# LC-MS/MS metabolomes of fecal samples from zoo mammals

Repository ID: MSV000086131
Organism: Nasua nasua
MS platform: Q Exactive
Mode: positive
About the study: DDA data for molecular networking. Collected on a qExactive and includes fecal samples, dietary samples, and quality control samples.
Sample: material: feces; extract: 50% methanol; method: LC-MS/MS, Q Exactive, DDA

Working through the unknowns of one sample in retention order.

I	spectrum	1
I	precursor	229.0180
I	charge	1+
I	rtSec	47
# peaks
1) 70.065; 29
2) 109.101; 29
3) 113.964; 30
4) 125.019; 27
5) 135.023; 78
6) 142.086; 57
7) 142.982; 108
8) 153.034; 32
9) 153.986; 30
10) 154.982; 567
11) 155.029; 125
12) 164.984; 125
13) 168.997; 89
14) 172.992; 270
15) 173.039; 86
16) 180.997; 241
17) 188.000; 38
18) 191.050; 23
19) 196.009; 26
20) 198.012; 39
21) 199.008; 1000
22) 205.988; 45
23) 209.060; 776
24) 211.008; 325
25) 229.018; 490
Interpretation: Losses from the precursor: H2O to 211.008, CH2O to 199.008. No confident formula. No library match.

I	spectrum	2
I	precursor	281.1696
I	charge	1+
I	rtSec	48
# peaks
1) 57.070; 55 C4H9+
2) 60.045; 33
3) 69.070; 32
4) 71.049; 33
5) 81.070; 53 C6H9+
6) 83.086; 38
7) 87.044; 28
8) 95.085; 56 C7H11+
9) 109.101; 66 C8H13+
10) 111.081; 27
11) 121.101; 31
12) 123.117; 31
13) 126.055; 384 C6H8NO2+
14) 137.096; 34
15) 138.055; 158 C7H8NO2+
16) 144.065; 175 C6H10NO3+
17) 149.012; 35
18) 149.133; 35
19) 164.984; 1000
20) 165.090; 30
21) 165.988; 31
22) 168.066; 48 C8H10NO3+
23) 186.076; 439 C8H12NO4+ (loss of C3H13NO2)
24) 191.000; 242
25) 204.086; 540 C8H14NO5+ (loss of C3H11NO)
26) 206.994; 63
27) 218.995; 245
28) 231.291; 32
29) 235.026; 49
30) 236.113; 40 C9H18NO6+ (loss of C2H7N)
31) 239.021; 188
32) 255.859; 27
Interpretation: Likely formula C11H21NO6 ([M+NH4]+, ion C11H25N2O6+). Class: Organooxygen compounds. Confidence 0.97.
Possible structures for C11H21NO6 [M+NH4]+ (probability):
- CC(=O)NC1C(OC(C)C)OC(CO)C(O)C1O: 0.45
- CCCOC1OC(CO)C(O)C(O)C1NC(C)=O: 0.27
- not listed: 0.28

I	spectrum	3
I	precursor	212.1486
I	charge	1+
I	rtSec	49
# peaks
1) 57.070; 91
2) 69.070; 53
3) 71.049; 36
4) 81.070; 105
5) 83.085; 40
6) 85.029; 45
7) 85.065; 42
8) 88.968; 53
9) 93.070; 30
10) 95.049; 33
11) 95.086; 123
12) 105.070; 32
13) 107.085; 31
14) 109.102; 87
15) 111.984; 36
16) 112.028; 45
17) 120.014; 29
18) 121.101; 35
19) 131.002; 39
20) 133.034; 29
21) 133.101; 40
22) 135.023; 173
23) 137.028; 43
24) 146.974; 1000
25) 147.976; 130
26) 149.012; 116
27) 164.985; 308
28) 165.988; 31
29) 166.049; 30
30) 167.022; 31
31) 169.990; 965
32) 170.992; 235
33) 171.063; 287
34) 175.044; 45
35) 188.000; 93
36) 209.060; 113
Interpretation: Best ion formula, uncertain: C8H22NO5+. Another ion of the same compound would help confirm this. Much of the strong signal is not assigned to this ion.

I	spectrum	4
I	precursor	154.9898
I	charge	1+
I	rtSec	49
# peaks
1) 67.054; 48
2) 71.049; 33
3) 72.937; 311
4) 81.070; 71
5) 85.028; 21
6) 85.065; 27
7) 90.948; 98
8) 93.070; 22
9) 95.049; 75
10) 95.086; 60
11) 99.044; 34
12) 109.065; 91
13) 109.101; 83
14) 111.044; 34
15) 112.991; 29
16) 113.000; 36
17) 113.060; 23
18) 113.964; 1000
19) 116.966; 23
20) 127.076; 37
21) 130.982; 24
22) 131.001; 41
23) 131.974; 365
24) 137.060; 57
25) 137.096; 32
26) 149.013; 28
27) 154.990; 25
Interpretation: Likely inorganic or metal-containing ion. Confidence 0.80.

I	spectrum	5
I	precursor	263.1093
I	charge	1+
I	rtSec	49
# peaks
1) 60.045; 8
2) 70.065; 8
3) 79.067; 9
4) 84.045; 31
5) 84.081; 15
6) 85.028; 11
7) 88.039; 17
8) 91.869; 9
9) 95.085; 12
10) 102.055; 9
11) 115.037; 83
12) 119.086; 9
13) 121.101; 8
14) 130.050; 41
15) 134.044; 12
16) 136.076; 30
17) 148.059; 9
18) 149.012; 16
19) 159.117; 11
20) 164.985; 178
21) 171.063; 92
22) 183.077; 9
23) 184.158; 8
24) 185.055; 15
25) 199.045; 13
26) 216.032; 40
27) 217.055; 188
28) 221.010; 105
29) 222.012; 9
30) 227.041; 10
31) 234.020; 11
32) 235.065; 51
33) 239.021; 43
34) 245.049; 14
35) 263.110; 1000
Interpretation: Composition C9H20NaO7+; not identified further. This scan alone may not settle the call.

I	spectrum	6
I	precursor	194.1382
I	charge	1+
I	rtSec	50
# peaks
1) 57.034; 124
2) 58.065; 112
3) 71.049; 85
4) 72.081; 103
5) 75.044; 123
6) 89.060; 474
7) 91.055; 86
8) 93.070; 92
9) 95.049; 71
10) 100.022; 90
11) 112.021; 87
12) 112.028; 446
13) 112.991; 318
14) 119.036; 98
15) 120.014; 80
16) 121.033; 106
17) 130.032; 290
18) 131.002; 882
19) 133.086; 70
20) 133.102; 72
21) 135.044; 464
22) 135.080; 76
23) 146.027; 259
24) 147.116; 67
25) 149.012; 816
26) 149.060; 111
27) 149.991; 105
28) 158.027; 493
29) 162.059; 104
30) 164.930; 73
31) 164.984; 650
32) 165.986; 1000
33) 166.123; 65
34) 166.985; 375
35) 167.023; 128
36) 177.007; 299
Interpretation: Best ion formula, uncertain: C8H20NO4+. This scan alone may not settle the call. Much of the strong signal is not assigned to this ion.

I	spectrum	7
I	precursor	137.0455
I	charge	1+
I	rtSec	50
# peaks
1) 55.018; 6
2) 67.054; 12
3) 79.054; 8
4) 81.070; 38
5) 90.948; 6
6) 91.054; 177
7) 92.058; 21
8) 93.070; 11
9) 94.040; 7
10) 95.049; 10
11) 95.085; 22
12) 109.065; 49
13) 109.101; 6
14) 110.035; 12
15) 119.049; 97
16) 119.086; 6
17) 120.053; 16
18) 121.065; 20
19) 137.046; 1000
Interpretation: Composition C5H5N4O+; not identified further.

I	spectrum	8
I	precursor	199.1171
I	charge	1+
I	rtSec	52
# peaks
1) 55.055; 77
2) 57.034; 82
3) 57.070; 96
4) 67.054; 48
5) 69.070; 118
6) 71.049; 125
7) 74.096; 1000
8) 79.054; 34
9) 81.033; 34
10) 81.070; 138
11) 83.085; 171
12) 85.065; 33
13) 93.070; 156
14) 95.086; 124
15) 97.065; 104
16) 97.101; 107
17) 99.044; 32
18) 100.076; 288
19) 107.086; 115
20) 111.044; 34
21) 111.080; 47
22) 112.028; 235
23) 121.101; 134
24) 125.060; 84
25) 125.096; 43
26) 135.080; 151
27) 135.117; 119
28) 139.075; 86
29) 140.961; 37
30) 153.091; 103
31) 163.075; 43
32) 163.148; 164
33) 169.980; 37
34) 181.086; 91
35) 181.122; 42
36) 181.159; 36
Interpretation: Composition C7H19O6+; not identified further. Another ion of the same compound would help confirm this. Much of the strong signal is not assigned to this ion.
